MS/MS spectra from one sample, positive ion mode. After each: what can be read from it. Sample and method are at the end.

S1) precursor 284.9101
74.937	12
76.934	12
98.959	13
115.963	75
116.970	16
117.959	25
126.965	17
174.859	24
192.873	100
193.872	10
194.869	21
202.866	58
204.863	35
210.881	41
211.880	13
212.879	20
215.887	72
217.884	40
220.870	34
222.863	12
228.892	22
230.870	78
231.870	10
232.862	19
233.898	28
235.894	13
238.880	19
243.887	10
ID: Likely inorganic or metal-containing ion. Retention time: 10.9 min.

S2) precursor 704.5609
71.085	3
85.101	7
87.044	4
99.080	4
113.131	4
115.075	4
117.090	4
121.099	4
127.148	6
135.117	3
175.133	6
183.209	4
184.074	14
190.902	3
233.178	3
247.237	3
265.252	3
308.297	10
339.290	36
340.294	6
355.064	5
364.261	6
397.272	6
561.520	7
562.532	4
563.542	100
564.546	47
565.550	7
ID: Composition C39H79NO7P+; not identified further. Retention time: 10.1 min.

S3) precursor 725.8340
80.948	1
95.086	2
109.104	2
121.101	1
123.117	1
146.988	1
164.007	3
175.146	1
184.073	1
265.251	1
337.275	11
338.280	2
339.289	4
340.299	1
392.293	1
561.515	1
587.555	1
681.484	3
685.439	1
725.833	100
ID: Small ions: 123.117 C9H15+, 121.101 C9H13+, 95.086 C7H11+. No confident formula. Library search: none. Retention time: 9.7 min.

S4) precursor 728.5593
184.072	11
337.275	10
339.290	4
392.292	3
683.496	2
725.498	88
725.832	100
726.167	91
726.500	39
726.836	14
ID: Tentative composition C41H79NO7P+. Some main peaks are unassigned, so the spectrum may be mixed. Retention time: 9.9 min.

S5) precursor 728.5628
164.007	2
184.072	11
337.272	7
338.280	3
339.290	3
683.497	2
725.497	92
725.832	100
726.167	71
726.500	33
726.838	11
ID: Tentative composition C41H79NO7P+. This scan alone may not settle the call. Some main peaks are unassigned, so the spectrum may be mixed. Retention time: 9.9 min.

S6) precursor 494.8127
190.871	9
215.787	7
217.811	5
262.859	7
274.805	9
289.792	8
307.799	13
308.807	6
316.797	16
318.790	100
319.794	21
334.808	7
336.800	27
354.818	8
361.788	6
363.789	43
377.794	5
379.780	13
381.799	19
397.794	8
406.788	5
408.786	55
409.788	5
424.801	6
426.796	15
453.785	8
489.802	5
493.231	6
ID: Likely inorganic or metal-containing ion. Retention time: 10.4 min.

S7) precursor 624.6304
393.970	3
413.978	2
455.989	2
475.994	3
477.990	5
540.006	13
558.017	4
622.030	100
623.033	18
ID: Tentative composition C40H82NO3+. Some main peaks are unassigned, so the spectrum may be mixed. Retention time: 10.7 min.

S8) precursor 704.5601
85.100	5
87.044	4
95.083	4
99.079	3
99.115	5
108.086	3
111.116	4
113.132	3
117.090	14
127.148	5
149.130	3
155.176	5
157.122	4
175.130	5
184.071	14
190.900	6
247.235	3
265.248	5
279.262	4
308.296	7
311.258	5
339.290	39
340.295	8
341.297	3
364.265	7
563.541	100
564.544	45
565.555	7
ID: Composition C39H79NO7P+; not identified further. Class: Glycerophospholipids. Retention time: 10.1 min.
Assigned peaks: 85.100 = C6H13+ | 99.115 = C7H15+ | 111.116 = C8H15+ | 117.090 = C6H13O2+ | 127.148 = C9H19+ | 155.176 = C11H23+ | 175.130 = C9H19O3+ | 184.071 = C5H15NO4P+ | 265.248 = C18H33O+ | 565.555 = C37H73O3+

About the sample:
Organism or sample type: Homo sapiens
MS platform: maXis
This injection: method: C18 RP-UHPLC, positive, Bruker maXis Impact; treatment: after probiotic supplement; clinical group: pregnant; material: vaginal swab
Title: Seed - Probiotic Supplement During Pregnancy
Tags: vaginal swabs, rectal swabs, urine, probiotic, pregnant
